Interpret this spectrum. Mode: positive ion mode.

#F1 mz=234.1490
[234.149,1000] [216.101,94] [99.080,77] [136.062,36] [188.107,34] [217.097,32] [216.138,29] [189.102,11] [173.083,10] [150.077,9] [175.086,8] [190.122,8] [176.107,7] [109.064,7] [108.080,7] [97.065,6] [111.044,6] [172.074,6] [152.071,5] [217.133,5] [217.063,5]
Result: Ion formula probably C14H20NO2+. Eluted at 2.4 min.

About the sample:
Source given for the study: environmental samples
MS platform: Q Exactive
Method: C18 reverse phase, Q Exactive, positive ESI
Extract: solid phase extraction (PPL), methanol
Material: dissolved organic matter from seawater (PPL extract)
Title: Lab ETNP 2017 and 2018
